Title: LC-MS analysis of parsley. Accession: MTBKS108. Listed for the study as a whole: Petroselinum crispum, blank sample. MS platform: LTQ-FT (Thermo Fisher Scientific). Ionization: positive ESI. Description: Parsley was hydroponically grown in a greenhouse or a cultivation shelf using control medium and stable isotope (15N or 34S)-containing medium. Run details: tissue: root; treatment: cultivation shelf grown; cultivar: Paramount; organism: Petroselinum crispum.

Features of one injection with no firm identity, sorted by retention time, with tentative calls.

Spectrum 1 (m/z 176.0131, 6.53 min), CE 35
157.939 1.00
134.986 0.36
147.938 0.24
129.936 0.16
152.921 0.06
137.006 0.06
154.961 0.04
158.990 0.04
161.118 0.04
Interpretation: Likely inorganic or metal-containing ion. Estimated probability 0.80. The spectrum may be mixed.

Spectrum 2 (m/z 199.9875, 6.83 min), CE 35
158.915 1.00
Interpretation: Likely inorganic or metal-containing ion. This scan alone may not settle the call. Estimated probability 0.78.

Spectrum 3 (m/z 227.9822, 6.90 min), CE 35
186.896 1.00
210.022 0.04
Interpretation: Likely inorganic or metal-containing ion. Estimated probability 0.65. The spectrum may be mixed.

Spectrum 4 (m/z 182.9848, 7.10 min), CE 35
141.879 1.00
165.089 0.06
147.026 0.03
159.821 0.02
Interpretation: Likely inorganic or metal-containing ion. Estimated probability 0.65. The spectrum may be mixed.

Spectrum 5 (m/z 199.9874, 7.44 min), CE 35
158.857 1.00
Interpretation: Likely inorganic or metal-containing ion. This scan alone may not settle the call. Estimated probability 0.78. The spectrum may be mixed.

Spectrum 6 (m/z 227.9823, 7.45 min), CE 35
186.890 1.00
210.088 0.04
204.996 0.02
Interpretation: Likely inorganic or metal-containing ion. Estimated probability 0.65.

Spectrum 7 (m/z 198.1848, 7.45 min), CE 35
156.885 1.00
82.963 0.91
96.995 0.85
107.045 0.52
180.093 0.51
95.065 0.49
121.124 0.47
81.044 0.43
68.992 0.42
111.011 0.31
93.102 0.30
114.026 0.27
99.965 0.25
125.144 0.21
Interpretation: Ion formula probably C12H24NO+. This scan alone may not settle the call. Some main peaks are unassigned, so the spectrum may be mixed. The spectrum may be mixed.

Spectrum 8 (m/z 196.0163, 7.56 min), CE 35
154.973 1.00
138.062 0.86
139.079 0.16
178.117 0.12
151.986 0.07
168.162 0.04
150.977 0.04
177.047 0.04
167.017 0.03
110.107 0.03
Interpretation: Likely inorganic or metal-containing ion. This scan alone may not settle the call. Estimated probability 0.78. The spectrum may be mixed.

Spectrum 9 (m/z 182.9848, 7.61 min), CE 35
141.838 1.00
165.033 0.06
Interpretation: Likely inorganic or metal-containing ion. Estimated probability 0.65.

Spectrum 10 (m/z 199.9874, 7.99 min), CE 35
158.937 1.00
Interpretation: Likely inorganic or metal-containing ion. This scan alone may not settle the call. Estimated probability 0.78. The spectrum may be mixed.

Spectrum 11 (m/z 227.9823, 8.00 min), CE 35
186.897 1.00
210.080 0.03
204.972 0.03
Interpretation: Likely inorganic or metal-containing ion. Estimated probability 0.65.

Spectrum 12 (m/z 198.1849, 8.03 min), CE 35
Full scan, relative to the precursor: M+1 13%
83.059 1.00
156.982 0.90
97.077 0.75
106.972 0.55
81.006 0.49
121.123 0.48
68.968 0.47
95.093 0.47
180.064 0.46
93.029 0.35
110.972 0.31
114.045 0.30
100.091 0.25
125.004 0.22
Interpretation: Ion formula probably C12H24NO+. This scan alone may not settle the call. Some main peaks are unassigned, so the spectrum may be mixed.

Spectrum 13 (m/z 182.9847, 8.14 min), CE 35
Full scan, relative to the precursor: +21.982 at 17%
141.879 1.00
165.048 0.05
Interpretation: Likely inorganic or metal-containing ion. Estimated probability 0.65.

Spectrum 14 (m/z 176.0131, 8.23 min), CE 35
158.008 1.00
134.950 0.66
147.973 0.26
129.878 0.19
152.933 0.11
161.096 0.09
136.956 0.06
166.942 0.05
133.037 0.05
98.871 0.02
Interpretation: Likely inorganic or metal-containing ion. Estimated probability 0.65. The spectrum may be mixed.

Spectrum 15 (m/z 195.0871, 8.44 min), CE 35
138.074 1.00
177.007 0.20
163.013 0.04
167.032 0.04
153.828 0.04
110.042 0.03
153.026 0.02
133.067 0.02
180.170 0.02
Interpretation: Ion formula probably C8H11N4O2+. This scan alone may not settle the call. Some main peaks are unassigned, so the spectrum may be mixed.

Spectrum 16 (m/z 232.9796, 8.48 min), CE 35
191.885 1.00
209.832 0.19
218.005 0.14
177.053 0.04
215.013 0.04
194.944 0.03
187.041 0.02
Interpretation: Likely inorganic or metal-containing ion. Estimated probability 0.80. The spectrum may be mixed.

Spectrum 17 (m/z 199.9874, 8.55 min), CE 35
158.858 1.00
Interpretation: Likely inorganic or metal-containing ion. This scan alone may not settle the call. Estimated probability 0.78.

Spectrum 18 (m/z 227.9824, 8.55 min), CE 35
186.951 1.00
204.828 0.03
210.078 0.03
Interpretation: Likely inorganic or metal-containing ion. Estimated probability 0.65.

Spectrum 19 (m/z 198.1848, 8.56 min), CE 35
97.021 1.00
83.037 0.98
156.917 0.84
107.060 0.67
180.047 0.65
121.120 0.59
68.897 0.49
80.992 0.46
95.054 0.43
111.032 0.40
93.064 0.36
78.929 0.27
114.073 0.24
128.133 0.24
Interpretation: Ion formula probably C12H24NO+. Some main peaks are unassigned, so the spectrum may be mixed.

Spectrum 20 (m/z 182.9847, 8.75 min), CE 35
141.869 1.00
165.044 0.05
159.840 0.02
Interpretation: Likely inorganic or metal-containing ion. Estimated probability 0.65. The spectrum may be mixed.

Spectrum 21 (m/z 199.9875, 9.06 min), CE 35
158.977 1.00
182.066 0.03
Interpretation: Likely inorganic or metal-containing ion. This scan alone may not settle the call. Estimated probability 0.78.

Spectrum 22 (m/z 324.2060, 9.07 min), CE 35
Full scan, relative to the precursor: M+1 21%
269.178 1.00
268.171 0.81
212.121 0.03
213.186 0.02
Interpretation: Candidate ion formulas, none certain: C20H26N3O+ (score 0.26, explains 80%). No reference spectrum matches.

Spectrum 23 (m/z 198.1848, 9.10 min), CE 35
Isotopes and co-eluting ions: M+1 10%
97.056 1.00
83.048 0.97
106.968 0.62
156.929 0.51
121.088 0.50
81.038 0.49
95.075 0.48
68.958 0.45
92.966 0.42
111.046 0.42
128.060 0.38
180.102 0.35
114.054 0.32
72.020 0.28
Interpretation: Ion formula probably C12H24NO+. Some main peaks are unassigned, so the spectrum may be mixed.

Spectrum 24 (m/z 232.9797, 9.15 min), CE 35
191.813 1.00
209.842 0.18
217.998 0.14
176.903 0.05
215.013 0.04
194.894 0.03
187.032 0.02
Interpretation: Likely inorganic or metal-containing ion. This scan alone may not settle the call. Estimated probability 0.78.

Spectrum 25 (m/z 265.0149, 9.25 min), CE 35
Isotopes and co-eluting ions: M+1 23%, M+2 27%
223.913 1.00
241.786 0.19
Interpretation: Likely inorganic or metal-containing ion. This scan alone may not settle the call. Estimated probability 0.78.

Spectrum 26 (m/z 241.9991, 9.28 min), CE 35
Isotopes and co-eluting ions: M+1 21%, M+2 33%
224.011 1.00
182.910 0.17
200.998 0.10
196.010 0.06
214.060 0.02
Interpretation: Likely inorganic or metal-containing ion. This scan alone may not settle the call. Estimated probability 0.78.

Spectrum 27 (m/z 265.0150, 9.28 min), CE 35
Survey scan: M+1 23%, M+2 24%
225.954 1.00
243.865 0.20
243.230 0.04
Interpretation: Likely inorganic or metal-containing ion. This scan alone may not settle the call. Estimated probability 0.78.

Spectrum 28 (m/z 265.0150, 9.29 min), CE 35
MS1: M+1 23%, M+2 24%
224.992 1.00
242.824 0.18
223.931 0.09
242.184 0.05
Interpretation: Likely inorganic or metal-containing ion. This scan alone may not settle the call. Estimated probability 0.78.

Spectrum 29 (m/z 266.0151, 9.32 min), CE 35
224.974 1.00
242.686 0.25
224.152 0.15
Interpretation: Likely inorganic or metal-containing ion. Estimated probability 0.80.
